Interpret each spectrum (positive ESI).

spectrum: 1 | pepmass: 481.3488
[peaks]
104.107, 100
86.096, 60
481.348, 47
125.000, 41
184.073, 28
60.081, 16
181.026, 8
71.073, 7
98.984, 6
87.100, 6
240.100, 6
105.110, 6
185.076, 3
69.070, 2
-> The ion is C24H51NO6P+. What was isolated is the M+1 isotope of that ion. It comes off at 474 s.

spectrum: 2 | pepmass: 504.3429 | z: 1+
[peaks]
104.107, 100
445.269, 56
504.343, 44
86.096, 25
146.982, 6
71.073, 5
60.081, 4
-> Tentatively the lipid LPC O-16:0 (C24H52NO6P, [M+Na]+). It comes off at 475 s.
Fragment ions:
- m/z 504.343 precursor
- m/z 445.269 C21H43NaO6P+ loss of C3H9N
- m/z 146.982 C2H5NaO4P+
- m/z 104.107 C5H14NO+
- m/z 86.096 C5H12N+

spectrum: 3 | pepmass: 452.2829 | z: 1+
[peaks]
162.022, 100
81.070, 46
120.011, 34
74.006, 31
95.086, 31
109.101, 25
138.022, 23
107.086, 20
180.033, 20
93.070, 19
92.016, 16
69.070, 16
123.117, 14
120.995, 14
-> Tentatively CC(=O)NC(CS(=O)CC=C(C)CCC=C(C)CCC=C(C)CCC=C(C)C)C(=O)O (C25H41NO4S, [M+H]+). It comes off at 476 s.
Fragment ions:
- m/z 180.033 C5H10NO4S+
- m/z 162.022 C5H8NO3S+
- m/z 138.022 C3H8NO3S+
- m/z 123.117 C9H15+
- m/z 120.995 C3H5O3S+
- m/z 120.011 C3H6NO2S+
- m/z 109.101 C8H13+
- m/z 107.086 C8H11+
- m/z 95.086 C7H11+
- m/z 93.070 C7H9+
- m/z 92.016 C2H6NOS+
- m/z 81.070 C6H9+
- m/z 74.006 C2H4NS+
- m/z 69.070 C5H9+
Structure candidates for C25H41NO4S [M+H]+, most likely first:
- CC(=O)NC(CS(=O)CC=C(C)CCC=C(C)CCC=C(C)CCC=C(C)C)C(=O)O: 53%
- none of these: 47%

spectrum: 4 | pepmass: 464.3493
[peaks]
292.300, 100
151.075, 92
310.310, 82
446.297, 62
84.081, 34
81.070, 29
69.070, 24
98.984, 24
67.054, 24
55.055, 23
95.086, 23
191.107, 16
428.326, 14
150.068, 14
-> Ion formula probably C24H51NO5P+. This ion alone may not settle the call. It comes off at 477 s.
Fragment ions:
- m/z 310.310 C20H40NO+
- m/z 292.300 C20H38N+
- m/z 191.107 C12H15O2+
- m/z 151.075 C9H11O2+
- m/z 98.984 H4O4P+
- m/z 95.086 C7H11+
- m/z 84.081 C5H10N+
- m/z 81.070 C6H9+
- m/z 69.070 C5H9+
- m/z 67.054 C5H7+
- m/z 55.055 C4H7+

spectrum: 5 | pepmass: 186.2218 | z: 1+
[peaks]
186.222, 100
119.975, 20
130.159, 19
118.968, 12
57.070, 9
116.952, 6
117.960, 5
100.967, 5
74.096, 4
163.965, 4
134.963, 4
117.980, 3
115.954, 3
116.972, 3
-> The ion is C12H28N+. It comes off at 477 s.

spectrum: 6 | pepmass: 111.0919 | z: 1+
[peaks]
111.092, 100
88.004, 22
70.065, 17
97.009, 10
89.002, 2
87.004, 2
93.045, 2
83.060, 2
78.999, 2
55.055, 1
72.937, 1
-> The ion is C6H11N2+. This ion alone may not settle the call. It comes off at 478 s.

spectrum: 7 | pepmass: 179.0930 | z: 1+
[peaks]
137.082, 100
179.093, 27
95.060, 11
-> Likely formula C8H10N4O ([M+H]+, ion C8H11N4O+). It comes off at 479 s.
Fragment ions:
- m/z 179.093 precursor
- m/z 137.082 C6H9N4+ loss of C2H2O
- m/z 95.060 C5H7N2+ loss of C3H4N2O

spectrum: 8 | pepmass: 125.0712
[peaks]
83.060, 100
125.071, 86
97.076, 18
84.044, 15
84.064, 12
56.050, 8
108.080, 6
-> Likely formula C6H8N2O ([M+H]+, ion C6H9N2O+). It comes off at 479 s.
Fragment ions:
- m/z 125.071 precursor
- m/z 97.076 C5H9N2+ loss of CO
- m/z 84.044 C4H6NO+ loss of C2H3N
- m/z 83.060 C4H7N2+ loss of C2H2O
- m/z 56.050 C3H6N+ loss of C3H3NO

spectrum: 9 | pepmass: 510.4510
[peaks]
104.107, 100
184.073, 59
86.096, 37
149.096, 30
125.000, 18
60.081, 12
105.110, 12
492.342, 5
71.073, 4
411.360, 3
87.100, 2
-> Low-mass fragments fit 149.096 C10H13O+, 104.107 C5H14NO+, 86.096 C5H12N+, 60.081 C3H10N+. Commonly read as 104.107 (choline), though other structures fit. It comes off at 481 s.

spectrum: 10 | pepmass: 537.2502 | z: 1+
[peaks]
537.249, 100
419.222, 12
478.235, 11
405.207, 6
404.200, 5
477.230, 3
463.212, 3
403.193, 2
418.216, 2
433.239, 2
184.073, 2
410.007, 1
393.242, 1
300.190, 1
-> Likely formula C32H32N4O4 ([M+H]+, ion C32H33N4O4+). It comes off at 481 s.
Fragment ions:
- m/z 537.249 precursor
- m/z 478.235 C30H30N4O2+•
- m/z 463.212 C29H27N4O2+ loss of C3H6O2
- m/z 418.216 C30H28NO+
- m/z 405.207 C27H25N4+
- m/z 404.200 C29H26NO+
- m/z 403.193 C27H23N4+
- m/z 184.073 C9H12O4+•
Structure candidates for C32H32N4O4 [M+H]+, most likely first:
- C=Cc1c(C)c2cc3cc(C)c(cc4nc(cc5nc(cc1[nH]2)C(C)=C5CCC(=O)O)C(CCC(=O)O)=C4C)[nH]3: 26%
- CCC1=C(C)C2=CC3=NC(=CC4=NC(=CC5=NC(=CC1=N2)C(C)=C5)C(C)=C4CCC(=O)O)C(CCC(=O)O)=C3C: 12%
- C=Cc1c(C)c2cc3nc(cc4[nH]c(cc5nc(cc1[nH]2)C(C)=C5CC)c(C)c4C(=O)O)C(CCC(=O)O)=C3C: 3%
- none of these: 59%

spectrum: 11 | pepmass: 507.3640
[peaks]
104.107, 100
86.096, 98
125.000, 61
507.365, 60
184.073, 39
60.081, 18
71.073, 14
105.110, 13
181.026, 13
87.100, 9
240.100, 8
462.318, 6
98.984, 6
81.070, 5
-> Probably LPC O-18:2, C26H52NO6P, as [M+H]+. What was isolated is the M+1 isotope of that ion. It comes off at 482 s.

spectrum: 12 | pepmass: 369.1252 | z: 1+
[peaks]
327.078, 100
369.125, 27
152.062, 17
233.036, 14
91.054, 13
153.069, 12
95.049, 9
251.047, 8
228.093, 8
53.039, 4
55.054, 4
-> Tentatively diphenyl (4-propan-2-ylphenyl) phosphate, CC(C)c1ccc(OP(=O)(Oc2ccccc2)Oc2ccccc2)cc1 or a related isomer (C21H21O4P, [M+H]+). It comes off at 482 s.
Fragment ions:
- m/z 369.125 precursor
- m/z 327.078 C18H16O4P+ loss of C3H6
- m/z 251.047 C12H12O4P+
- m/z 233.036 C12H10O3P+
- m/z 153.069 C12H9+
- m/z 152.062 C12H8+•
- m/z 95.049 C6H7O+
- m/z 91.054 C7H7+
- m/z 53.039 C4H5+
Structure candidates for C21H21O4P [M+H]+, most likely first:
- 2-Isopropylphenyl diphenyl phosphate, CC(C)c1ccccc1OP(=O)(Oc1ccccc1)Oc1ccccc1: 30%
- diphenyl (4-propan-2-ylphenyl) phosphate, CC(C)c1ccc(OP(=O)(Oc2ccccc2)Oc2ccccc2)cc1: 19%
- diphenyl (3-propan-2-ylphenyl) phosphate, CC(C)c1cccc(OP(=O)(Oc2ccccc2)Oc2ccccc2)c1: 3%
- none of these: 48%

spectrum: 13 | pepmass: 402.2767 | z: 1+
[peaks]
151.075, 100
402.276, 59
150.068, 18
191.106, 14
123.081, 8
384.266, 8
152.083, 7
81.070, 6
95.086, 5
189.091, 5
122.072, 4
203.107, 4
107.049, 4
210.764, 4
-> Ranked ion formulas (unconfirmed): C21H41NO4P+ (88% of fragment height). Top candidate: [M+H]+ of C21H40NO4P. Under C21H41NO4P+: assigned ions: 384.266 C21H39NO3P+, 123.081 C8H11O+, 107.049 C7H7O+, 95.086 C7H11+, 81.070 C6H9+. It comes off at 483 s.

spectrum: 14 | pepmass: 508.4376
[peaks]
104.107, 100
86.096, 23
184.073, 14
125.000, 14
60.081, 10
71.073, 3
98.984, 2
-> Ranked ion formulas (unconfirmed): C31H58NO4+ (83% of fragment height). Under C31H58NO4+: assigned ions: 104.107 C5H14NO+, 86.096 C5H12N+, 60.081 C3H10N+. It comes off at 483 s.

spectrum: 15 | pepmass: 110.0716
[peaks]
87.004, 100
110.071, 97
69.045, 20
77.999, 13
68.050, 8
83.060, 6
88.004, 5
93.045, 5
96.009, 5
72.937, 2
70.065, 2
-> Likely formula C5H7N3 ([M+H]+, ion C5H8N3+). It comes off at 485 s.

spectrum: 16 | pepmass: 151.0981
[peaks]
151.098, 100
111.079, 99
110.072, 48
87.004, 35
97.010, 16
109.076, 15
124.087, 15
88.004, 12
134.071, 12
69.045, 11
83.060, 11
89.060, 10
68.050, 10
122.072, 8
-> Ion formula probably C7H11N4+. It comes off at 485 s.
Fragment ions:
- m/z 151.098 precursor
- m/z 134.071 C7H8N3+ loss of NH3
- m/z 124.087 C6H10N3+ loss of HCN
- m/z 122.072 C6H8N3+ loss of CH3N
- m/z 110.072 C5H8N3+ loss of C2H3N
- m/z 109.076 C6H9N2+ loss of CH2N2
- m/z 83.060 C4H7N2+ loss of C3H4N2
- m/z 69.045 C3H5N2+ loss of C4H6N2
- m/z 68.050 C4H6N+ loss of C3H5N3

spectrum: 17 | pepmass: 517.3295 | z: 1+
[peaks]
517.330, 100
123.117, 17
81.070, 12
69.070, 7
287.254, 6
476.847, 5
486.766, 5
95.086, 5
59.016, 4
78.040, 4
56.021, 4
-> Tentatively Cc1c(C)c2c(c(C)c1O)CCC(C)(CCCC(C)CCCC(C)(O)CCC(O)C(C)(C)O)O2 or a related isomer (C29H50O5, [M+K]+). This ion alone may not settle the call. It comes off at 486 s.
Fragment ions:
- m/z 517.330 precursor
- m/z 123.117 C9H15+
- m/z 95.086 C7H11+
- m/z 81.070 C6H9+
- m/z 69.070 C5H9+

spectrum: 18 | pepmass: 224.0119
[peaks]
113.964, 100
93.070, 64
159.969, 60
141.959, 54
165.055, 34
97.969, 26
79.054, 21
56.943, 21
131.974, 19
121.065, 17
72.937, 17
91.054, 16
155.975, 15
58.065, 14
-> Likely inorganic or metal-containing ion. It comes off at 488 s.

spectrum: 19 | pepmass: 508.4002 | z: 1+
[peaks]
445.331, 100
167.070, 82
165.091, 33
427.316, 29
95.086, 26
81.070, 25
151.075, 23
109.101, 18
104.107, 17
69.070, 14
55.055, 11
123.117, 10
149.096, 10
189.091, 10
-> Ranked ion formulas (unconfirmed): C30H54NO5+ (91% of fragment height). Under C30H54NO5+: main product ions: 445.331 C28H45O4+, 189.091 C12H13O2+, 167.070 C9H11O3+, 165.091 C10H13O2+, 151.075 C9H11O2+, 149.096 C10H13O+, 123.117 C9H15+, 109.101 C8H13+, 104.107 C5H14NO+, 95.086 C7H11+, 81.070 C6H9+, 69.070 C5H9+, 55.055 C4H7+. It comes off at 489 s.

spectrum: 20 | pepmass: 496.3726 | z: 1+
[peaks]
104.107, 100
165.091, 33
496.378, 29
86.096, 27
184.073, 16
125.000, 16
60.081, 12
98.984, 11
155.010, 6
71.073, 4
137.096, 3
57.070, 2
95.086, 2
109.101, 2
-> Low-mass fragments fit 104.107 C5H14NO+, 86.096 C5H12N+, 60.081 C3H10N+. Commonly read as 104.107 (choline), though other structures fit. It comes off at 490 s.

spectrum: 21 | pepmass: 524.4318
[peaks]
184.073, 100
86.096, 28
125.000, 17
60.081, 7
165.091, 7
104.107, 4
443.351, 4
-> Low-mass fragments fit 86.096 C5H12N+, 60.081 C3H10N+. It comes off at 490 s.

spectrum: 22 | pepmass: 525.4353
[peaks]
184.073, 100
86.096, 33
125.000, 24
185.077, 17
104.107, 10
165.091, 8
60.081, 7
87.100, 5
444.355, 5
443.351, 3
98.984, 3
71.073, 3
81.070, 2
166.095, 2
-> Low-mass fragments fit 104.107 C5H14NO+, 86.096 C5H12N+, 60.081 C3H10N+. It comes off at 490 s.

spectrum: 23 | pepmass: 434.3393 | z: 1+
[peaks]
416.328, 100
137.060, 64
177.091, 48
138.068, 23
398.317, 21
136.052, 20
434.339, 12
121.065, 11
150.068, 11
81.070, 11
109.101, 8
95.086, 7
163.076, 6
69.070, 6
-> Ranked ion formulas (unconfirmed): C25H44N3O3+ (100% of fragment height). Top candidate: [M+H]+ of C25H43N3O3. Under C25H44N3O3+: fragment formulas: 416.328 C25H42N3O2+, 398.317 C25H40N3O+, 177.091 C11H13O2+, 163.076 C10H11O2+, 137.060 C8H9O2+, 121.065 C8H9O+, 109.101 C8H13+, 95.086 C7H11+, 81.070 C6H9+, 69.070 C5H9+. Mass differences fit H2O to 416.328, 2 H2O to 398.317. It comes off at 491 s.

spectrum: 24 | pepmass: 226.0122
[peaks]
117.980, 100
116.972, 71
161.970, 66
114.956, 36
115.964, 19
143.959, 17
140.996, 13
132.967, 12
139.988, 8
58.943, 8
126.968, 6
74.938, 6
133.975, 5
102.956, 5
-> Likely inorganic or metal-containing ion. It comes off at 499 s.

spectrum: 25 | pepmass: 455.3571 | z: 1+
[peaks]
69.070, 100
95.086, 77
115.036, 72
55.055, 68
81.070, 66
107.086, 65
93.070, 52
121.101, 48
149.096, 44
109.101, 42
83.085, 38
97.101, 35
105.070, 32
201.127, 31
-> Low-mass fragments fit 149.096 C10H13O+, 121.101 C9H13+, 109.101 C8H13+, 107.086 C8H11+, 105.070 C8H9+, 97.101 C7H13+, 95.086 C7H11+, 93.070 C7H9+, 83.085 C6H11+, 81.070 C6H9+, 69.070 C5H9+, 55.055 C4H7+. It comes off at 499 s.

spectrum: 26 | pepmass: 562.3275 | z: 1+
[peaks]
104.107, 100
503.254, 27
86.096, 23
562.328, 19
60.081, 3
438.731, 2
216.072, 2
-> Tentatively the lipid LPC 18:0 (C26H54NO7P, [M+K]+). It comes off at 501 s.
Fragment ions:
- m/z 562.328 precursor
- m/z 503.254 C23H45KO7P+ loss of C3H9N
- m/z 104.107 C5H14NO+
- m/z 86.096 C5H12N+

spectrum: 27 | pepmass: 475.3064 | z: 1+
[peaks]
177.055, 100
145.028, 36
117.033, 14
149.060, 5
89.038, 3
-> Tentatively COc1cc(C=CC(=O)OCCCCCCCCC=CCCCCCCCC(=O)O)ccc1O or a related isomer (C28H42O6, [M+H]+). It comes off at 502 s.
Fragment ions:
- m/z 177.055 C10H9O3+
- m/z 149.060 C9H9O2+
- m/z 145.028 C9H5O2+
- m/z 117.033 C8H5O+
Structure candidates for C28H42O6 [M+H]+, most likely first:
- COc1cc(C=CC(=O)OCCCCCCCCC=CCCCCCCCC(=O)O)ccc1O: 24%
- COC(=O)C=CCCCCCCCCCCCCCCOC(=O)C=Cc1ccc(O)c(OC)c1: 12%
- CCCCCCC(CC=CCCCCCCCC(=O)O)OC(=O)C=Cc1ccc(O)c(OC)c1: 7%
- none of these: 57%

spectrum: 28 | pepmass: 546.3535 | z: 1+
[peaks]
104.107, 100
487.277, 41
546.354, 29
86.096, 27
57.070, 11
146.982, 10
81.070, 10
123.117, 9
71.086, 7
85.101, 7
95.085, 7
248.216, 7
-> Tentatively the lipid LPC 18:0 (C26H54NO7P, [M+Na]+). It comes off at 502 s.
Fragment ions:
- m/z 546.354 precursor
- m/z 146.982 C2H5NaO4P+
- m/z 123.117 C9H15+
- m/z 104.107 C5H14NO+
- m/z 95.085 C7H11+
- m/z 86.096 C5H12N+
- m/z 85.101 C6H13+
- m/z 81.070 C6H9+
- m/z 71.086 C5H11+
- m/z 57.070 C4H9+

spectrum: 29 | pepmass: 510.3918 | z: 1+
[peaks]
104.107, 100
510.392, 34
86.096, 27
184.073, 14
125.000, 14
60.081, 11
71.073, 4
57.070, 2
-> Likely formula C26H56NO6P ([M+H]+, ion C26H57NO6P+). Class: Glycerophospholipids. It comes off at 509 s.
Fragment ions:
- m/z 510.392 precursor
- m/z 184.073 C5H15NO4P+
- m/z 125.000 C2H6O4P+
- m/z 104.107 C5H14NO+
- m/z 86.096 C5H12N+
- m/z 60.081 C3H10N+

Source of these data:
Organism: Mus musculus
MS platform: Q Exactive
Preparation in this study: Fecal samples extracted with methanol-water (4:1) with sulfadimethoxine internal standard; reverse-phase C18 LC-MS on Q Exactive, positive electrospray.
Sample: material: feces; method: C18 reverse phase, positive ESI, Q Exactive; treatment: normal chow diet (control); extract: methanol-water (4:1); time: day 61; health: healthy
Study: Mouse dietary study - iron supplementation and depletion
Keywords: Dietary study, iron, metals
Accession: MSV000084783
